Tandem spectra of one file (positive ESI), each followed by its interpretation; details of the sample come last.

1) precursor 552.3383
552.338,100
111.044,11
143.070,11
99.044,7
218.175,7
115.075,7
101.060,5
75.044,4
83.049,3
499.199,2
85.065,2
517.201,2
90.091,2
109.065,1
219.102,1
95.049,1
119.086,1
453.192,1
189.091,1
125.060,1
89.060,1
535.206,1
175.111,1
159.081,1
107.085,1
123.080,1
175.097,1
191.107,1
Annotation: Candidate ion formulas, none certain: C26H50NO11+ (score 0.77, explains 89%). Under C26H50NO11+: fragments: 219.102 C13H15O3+, 218.175 C11H24NO3+, 191.107 C12H15O2+, 189.091 C12H13O2+, 175.111 C12H15O+, 175.097 C8H15O4+, 159.081 C11H11O+, 143.070 C7H11O3+, 125.060 C7H9O2+, 123.080 C8H11O+, 119.086 C9H11+, 115.075 C6H11O2+, 111.044 C6H7O2+, 109.065 C7H9O+, 107.085 C8H11+, 101.060 C5H9O2+, 99.044 C5H7O2+, 95.049 C6H7O+, 89.060 C4H9O2+, 85.065 C5H9O+, 83.049 C5H7O+, 75.044 C3H7O2+. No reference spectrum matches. Elutes at 5.7 min.

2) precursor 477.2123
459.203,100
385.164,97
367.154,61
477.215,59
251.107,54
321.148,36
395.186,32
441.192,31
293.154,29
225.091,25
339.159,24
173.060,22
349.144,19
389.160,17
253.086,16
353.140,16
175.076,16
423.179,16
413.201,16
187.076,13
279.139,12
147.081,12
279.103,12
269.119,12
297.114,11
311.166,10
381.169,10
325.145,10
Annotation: Losses from the precursor: 2 H2O to 441.192, 3 H2O to 423.179. No confident formula. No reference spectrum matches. Elutes at 5.9 min.

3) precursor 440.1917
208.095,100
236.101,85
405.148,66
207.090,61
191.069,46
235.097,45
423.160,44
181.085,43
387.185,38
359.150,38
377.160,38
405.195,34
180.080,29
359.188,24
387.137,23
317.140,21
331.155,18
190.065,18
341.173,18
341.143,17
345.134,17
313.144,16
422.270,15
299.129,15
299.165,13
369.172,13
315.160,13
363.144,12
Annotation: Best ion formula, uncertain: C21H30NO9+. Elutes at 6.0 min.

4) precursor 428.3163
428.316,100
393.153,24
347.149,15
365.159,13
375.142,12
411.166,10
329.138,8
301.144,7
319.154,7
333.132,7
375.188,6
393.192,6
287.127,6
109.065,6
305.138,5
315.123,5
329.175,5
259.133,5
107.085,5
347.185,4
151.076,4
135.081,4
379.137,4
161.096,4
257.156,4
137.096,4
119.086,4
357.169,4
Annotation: By mass alone: 151.076 C9H11O2+, 137.096 C9H13O+, 119.086 C9H11+, 109.065 C7H9O+, 107.085 C8H11+. No confident formula. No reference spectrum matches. Elutes at 5.7 min.

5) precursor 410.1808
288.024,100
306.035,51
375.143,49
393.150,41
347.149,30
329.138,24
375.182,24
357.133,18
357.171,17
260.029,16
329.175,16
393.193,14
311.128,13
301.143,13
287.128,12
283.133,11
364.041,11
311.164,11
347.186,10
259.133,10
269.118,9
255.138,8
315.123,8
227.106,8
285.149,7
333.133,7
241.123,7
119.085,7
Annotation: C20H28NO8+; most likely C20H24O8 as [M+NH4]+. No structure assigned. Elutes at 5.9 min.

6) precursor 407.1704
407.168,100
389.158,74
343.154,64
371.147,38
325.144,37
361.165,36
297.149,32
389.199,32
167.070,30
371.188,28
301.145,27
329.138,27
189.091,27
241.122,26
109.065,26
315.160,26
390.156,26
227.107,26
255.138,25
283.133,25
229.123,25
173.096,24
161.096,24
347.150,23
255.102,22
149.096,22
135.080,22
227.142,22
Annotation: C21H27O8+; most likely C21H26O8 as [M+H]+. No structure assigned. Class: Prenol lipids. Elutes at 5.7 min.
Peaks: 109.065: C7H9O+; 149.096: C10H13O+; 161.096: C11H13O+; 167.070: C9H11O3+; 173.096: C12H13O+; 189.091: C12H13O2+; 227.107: C15H15O2+ loss of C6H12O6; 227.142: C16H19O+ loss of C5H8O7; 229.123: C15H17O2+ loss of C6H10O6; 241.122: C16H17O2+ loss of C5H10O6; 255.102: C16H15O3+ loss of C5H12O5; 255.138: C17H19O2+ loss of C4H8O6; 283.133: C18H19O3+ loss of C3H8O5; 297.149: C19H21O3+ loss of C2H6O5; 315.160: C19H23O4+ loss of C2H4O4; 325.144: C20H21O4+ loss of CH6O4; 329.138: C19H21O5+ loss of C2H6O3; 343.154: C20H23O5+ loss of CH2O2 + H2O; 347.150: C19H23O6+ loss of C2H4O2; 361.165: C20H25O6+ loss of CH2O2; 407.168: precursor

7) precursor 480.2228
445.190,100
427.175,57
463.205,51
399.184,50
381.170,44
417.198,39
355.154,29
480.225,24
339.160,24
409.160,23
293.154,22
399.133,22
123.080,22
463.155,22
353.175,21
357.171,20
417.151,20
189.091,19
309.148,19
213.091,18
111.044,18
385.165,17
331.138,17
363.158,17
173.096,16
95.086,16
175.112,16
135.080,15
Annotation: Best ion formula, uncertain: C24H34NO9+. Elutes at 6.0 min.
Peaks: 95.086: C7H11+; 111.044: C6H7O2+; 123.080: C8H11O+; 173.096: C12H13O+; 175.112: C12H15O+; 189.091: C12H13O2+; 213.091: C14H13O2+; 331.138: C15H23O8+ loss of C9H11NO; 339.160: C21H23O4+ loss of C3H11NO5; 353.175: C22H25O4+ loss of C2H9NO5; 355.154: C21H23O5+ loss of C3H11NO4; 357.171: C21H25O5+ loss of C3H9NO4; 363.158: C23H23O4+ loss of CH11NO5; 381.170: C23H25O5+ loss of CH9NO4; 385.165: C22H25O6+ loss of C2H9NO3; 417.198: C19H31NO9+•; 427.175: C24H27O7+ loss of 2 H2O + NH3; 480.225: precursor

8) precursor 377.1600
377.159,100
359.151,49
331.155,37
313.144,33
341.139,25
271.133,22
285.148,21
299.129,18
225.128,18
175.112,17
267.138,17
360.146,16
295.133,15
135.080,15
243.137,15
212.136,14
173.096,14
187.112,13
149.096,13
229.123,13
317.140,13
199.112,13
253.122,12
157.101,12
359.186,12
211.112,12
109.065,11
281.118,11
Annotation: The ion is C20H25O7+. Elutes at 5.7 min.
Peaks: 109.065: C7H9O+; 149.096: C10H13O+; 157.101: C12H13+; 173.096: C12H13O+; 175.112: C12H15O+; 187.112: C13H15O+ loss of C7H10O6; 199.112: C14H15O+ loss of C6H10O6; 211.112: C15H15O+ loss of C5H10O6; 225.128: C16H17O+ loss of C4H8O6; 229.123: C15H17O2+ loss of C5H8O5; 243.137: C16H19O2+ loss of C4H6O5; 253.122: C17H17O2+ loss of C3H8O5; 267.138: C18H19O2+ loss of C2H6O5; 271.133: C17H19O3+ loss of C3H6O4; 281.118: C18H17O3+ loss of C2H8O4; 285.148: C18H21O3+ loss of C2H4O4; 295.133: C19H19O3+ loss of CH6O4; 299.129: C18H19O4+ loss of C2H6O3; 313.144: C19H21O4+ loss of CH2O2 + H2O; 331.155: C19H23O5+ loss of CH2O2; 341.139: C20H21O5+ loss of 2 H2O; 377.159: precursor

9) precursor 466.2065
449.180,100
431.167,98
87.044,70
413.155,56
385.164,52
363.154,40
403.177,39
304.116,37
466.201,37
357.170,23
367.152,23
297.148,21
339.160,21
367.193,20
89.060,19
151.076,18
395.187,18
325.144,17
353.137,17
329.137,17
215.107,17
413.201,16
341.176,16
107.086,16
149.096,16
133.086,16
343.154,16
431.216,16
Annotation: Losses from the precursor: NH3 to 449.180. By mass alone: 151.076 C9H11O2+, 149.096 C10H13O+, 107.086 C8H11+, 89.060 C4H9O2+, 87.044 C4H7O2+. Possible markers: 89.060 (polyethylene glycol unit). No confident formula. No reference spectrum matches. Elutes at 6.0 min.

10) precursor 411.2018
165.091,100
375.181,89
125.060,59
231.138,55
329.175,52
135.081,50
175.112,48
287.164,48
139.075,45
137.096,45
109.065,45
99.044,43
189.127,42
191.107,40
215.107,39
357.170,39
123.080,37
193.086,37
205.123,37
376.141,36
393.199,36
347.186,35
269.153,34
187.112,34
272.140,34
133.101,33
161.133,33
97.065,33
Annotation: C21H31O8+; most likely C21H30O8 as [M+H]+. No structure assigned. Elutes at 5.8 min.
Peaks: 97.065: C6H9O+; 99.044: C5H7O2+; 109.065: C7H9O+; 123.080: C8H11O+; 125.060: C7H9O2+; 137.096: C9H13O+; 139.075: C8H11O2+; 161.133: C12H17+; 165.091: C10H13O2+; 175.112: C12H15O+; 187.112: C13H15O+; 189.127: C13H17O+; 191.107: C12H15O2+; 193.086: C11H13O3+; 205.123: C13H17O2+; 215.107: C14H15O2+ loss of C7H16O6; 231.138: C15H19O2+ loss of C6H12O6; 269.153: C18H21O2+ loss of C3H10O6; 272.140: C17H20O3+•; 287.164: C18H23O3+ loss of C3H8O5; 329.175: C20H25O4+ loss of CH6O4; 347.186: C20H27O5+ loss of CH2O2 + H2O; 357.170: C21H25O5+ loss of 3 H2O; 375.181: C21H27O6+ loss of 2 H2O

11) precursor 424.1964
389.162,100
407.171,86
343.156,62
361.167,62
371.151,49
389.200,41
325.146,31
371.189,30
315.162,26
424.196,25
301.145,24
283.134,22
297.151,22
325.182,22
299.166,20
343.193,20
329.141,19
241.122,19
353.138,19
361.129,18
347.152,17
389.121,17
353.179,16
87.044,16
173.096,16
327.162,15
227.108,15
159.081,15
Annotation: The ion is C21H30NO8+. This scan alone may not settle the call. Elutes at 5.8 min.

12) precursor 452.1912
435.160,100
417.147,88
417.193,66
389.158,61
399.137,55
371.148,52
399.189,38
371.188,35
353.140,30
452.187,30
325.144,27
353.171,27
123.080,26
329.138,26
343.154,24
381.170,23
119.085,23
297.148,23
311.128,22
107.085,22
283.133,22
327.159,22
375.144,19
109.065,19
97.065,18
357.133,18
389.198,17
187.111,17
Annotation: Best ion formula, uncertain: C22H30NO9+. Elutes at 5.7 min.
Peaks: 97.065: C6H9O+; 107.085: C8H11+; 109.065: C7H9O+; 119.085: C9H11+; 123.080: C8H11O+; 187.111: C13H15O+; 283.133: C18H19O3+ loss of C4H11NO6; 297.148: C19H21O3+ loss of C3H9NO6; 311.128: C19H19O4+ loss of C3H11NO5; 325.144: C20H21O4+ loss of C2H9NO5; 327.159: C20H23O4+ loss of C2H7NO5; 329.138: C19H21O5+ loss of C3H9NO4; 343.154: C20H23O5+ loss of C2H7NO4; 357.133: C20H21O6+ loss of C2H9NO3; 375.144: C20H23O7+ loss of C2H7NO2; 399.189: C19H29NO8+•; 452.187: precursor

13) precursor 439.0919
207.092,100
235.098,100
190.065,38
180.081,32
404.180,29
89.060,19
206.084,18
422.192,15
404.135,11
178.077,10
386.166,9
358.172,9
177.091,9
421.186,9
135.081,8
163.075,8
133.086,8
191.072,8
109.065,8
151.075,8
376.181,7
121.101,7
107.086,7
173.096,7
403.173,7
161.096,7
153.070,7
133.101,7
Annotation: By mass alone: 151.075 C9H11O2+, 109.065 C7H9O+, 107.086 C8H11+, 89.060 C4H9O2+. Possible markers: 89.060 (polyethylene glycol unit). Candidate ion formulas, none certain: C17H19N4O8S+ (score 0.45, explains 75%). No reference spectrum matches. Elutes at 6.0 min.

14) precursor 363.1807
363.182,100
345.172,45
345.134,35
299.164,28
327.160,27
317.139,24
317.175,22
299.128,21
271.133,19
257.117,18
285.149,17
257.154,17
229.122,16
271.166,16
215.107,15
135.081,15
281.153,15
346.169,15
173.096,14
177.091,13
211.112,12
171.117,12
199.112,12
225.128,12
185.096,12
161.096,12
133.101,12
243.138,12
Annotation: C20H27O6+; most likely C20H26O6 as [M+H]+. No structure assigned. Elutes at 5.7 min.
Peaks: 161.096: C11H13O+; 171.117: C13H15+ loss of C7H12O6; 173.096: C12H13O+ loss of C8H14O5; 177.091: C11H13O2+ loss of C9H14O4; 185.096: C13H13O+ loss of C7H14O5; 199.112: C14H15O+ loss of C6H12O5; 211.112: C15H15O+ loss of C5H12O5; 215.107: C14H15O2+ loss of C6H12O4; 225.128: C16H17O+ loss of C4H10O5; 229.122: C15H17O2+ loss of C5H10O4; 243.138: C16H19O2+ loss of C4H8O4; 257.117: C16H17O3+ loss of C4H10O3; 257.154: C17H21O2+ loss of C3H6O4; 271.133: C17H19O3+ loss of C3H8O3; 281.153: C19H21O2+ loss of CH6O4; 285.149: C18H21O3+ loss of C2H6O3; 299.128: C18H19O4+ loss of C2H8O2; 299.164: C19H23O3+ loss of CH2O2 + H2O; 317.139: C18H21O5+ loss of C2H6O; 317.175: C19H25O4+ loss of CH2O2; 327.160: C20H23O4+ loss of 2 H2O; 363.182: precursor

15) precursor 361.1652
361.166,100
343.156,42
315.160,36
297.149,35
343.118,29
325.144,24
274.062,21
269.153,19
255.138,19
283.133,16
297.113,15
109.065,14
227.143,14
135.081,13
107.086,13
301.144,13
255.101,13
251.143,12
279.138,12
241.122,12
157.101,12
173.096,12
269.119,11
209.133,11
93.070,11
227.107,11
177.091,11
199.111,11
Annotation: C20H25O6+; most likely C20H24O6 as [M+H]+. No structure assigned. Elutes at 6.0 min.
Peaks: 93.070: C7H9+; 107.086: C8H11+; 109.065: C7H9O+; 157.101: C12H13+; 173.096: C12H13O+ loss of C8H12O5; 177.091: C11H13O2+ loss of C9H12O4; 199.111: C14H15O+ loss of C6H10O5; 209.133: C16H17+ loss of C4H8O6; 227.107: C15H15O2+ loss of C5H10O4; 227.143: C16H19O+ loss of C4H6O5; 241.122: C16H17O2+ loss of C4H8O4; 251.143: C18H19O+ loss of C2H6O5; 255.101: C16H15O3+ loss of C4H10O3; 255.138: C17H19O2+ loss of C3H6O4; 269.153: C18H21O2+ loss of C2H4O4; 279.138: C19H19O2+ loss of CH6O4; 283.133: C18H19O3+ loss of C2H6O3; 297.113: C18H17O4+ loss of C2H8O2; 297.149: C19H21O3+ loss of CH2O2 + H2O; 301.144: C18H21O4+ loss of C2H4O2; 315.160: C19H23O4+ loss of CH2O2; 325.144: C20H21O4+ loss of 2 H2O; 361.166: precursor

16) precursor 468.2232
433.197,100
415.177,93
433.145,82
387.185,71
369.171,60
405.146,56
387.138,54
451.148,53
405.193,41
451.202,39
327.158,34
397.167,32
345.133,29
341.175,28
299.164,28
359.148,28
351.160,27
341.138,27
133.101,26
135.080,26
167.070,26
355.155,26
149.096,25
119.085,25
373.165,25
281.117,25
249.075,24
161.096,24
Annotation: C23H34NO9+; most likely C23H30O9 as [M+NH4]+. No structure assigned. Elutes at 5.7 min.

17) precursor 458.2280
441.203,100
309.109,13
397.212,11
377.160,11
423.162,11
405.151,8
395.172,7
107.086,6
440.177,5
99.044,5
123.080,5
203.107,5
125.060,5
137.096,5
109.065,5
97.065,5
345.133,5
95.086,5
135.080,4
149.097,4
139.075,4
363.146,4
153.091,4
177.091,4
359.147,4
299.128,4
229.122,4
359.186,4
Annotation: Best ion formula, uncertain: C24H32N3O6+. Elutes at 5.8 min.
Peaks: 95.086: C7H11+; 97.065: C6H9O+; 99.044: C5H7O2+; 107.086: C8H11+; 109.065: C7H9O+; 123.080: C8H11O+; 125.060: C7H9O2+; 137.096: C9H13O+; 139.075: C8H11O2+; 149.097: C10H13O+; 153.091: C9H13O2+; 177.091: C11H13O2+; 203.107: C13H15O2+; 309.109: C14H17N2O6+ loss of C10H15N; 345.133: C19H21O6+ loss of C5H11N3; 397.212: C23H29N2O4+ loss of CH3NO2; 441.203: C24H29N2O6+ loss of NH3

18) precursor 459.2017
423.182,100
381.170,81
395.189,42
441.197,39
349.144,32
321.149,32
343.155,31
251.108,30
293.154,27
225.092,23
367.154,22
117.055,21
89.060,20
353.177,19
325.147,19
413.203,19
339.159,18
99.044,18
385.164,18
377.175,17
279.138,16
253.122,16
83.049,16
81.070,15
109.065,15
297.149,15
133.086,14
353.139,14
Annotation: Losses from the precursor: C6H10O5 to 297.149, C6H12O6 to 279.138. By mass alone: 117.055 C5H9O3+, 109.065 C7H9O+, 99.044 C5H7O2+, 89.060 C4H9O2+, 83.049 C5H7O+, 81.070 C6H9+. Possible markers: 89.060 (polyethylene glycol unit). No confident formula. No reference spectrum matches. Elutes at 5.9 min.

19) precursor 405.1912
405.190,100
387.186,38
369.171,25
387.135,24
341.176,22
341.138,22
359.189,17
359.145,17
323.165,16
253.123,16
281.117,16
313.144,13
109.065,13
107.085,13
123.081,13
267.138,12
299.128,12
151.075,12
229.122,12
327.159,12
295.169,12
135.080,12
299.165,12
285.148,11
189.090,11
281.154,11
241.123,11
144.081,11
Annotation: C22H29O7+; most likely C22H28O7 as [M+H]+. No structure assigned. Elutes at 6.0 min.
Peaks: 107.085: C8H11+; 109.065: C7H9O+; 123.081: C8H11O+; 151.075: C9H11O2+; 189.090: C12H13O2+; 229.122: C15H17O2+ loss of C7H12O5; 241.123: C16H17O2+ loss of C6H12O5; 253.123: C17H17O2+ loss of C5H12O5; 267.138: C18H19O2+ loss of C4H10O5; 281.154: C19H21O2+ loss of C3H8O5; 285.148: C18H21O3+ loss of C4H8O4; 295.169: C20H23O2+ loss of C2H6O5; 299.128: C18H19O4+ loss of C4H10O3; 299.165: C19H23O3+ loss of C3H6O4; 313.144: C19H21O4+ loss of C3H8O3; 323.165: C21H23O3+ loss of CH6O4; 327.159: C20H23O4+ loss of C2H6O3; 341.138: C20H21O5+ loss of C2H8O2; 341.176: C21H25O4+ loss of CH2O2 + H2O; 369.171: C22H25O5+ loss of 2 H2O; 405.190: precursor

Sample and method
Source given for the study: intertidal stromatolite eubacteria ensemble
Mass spectrometer: Q Exactive
Site: S4
Setting: stromatolite barrage pool
Material: pool water (dissolved organic matter)
Method: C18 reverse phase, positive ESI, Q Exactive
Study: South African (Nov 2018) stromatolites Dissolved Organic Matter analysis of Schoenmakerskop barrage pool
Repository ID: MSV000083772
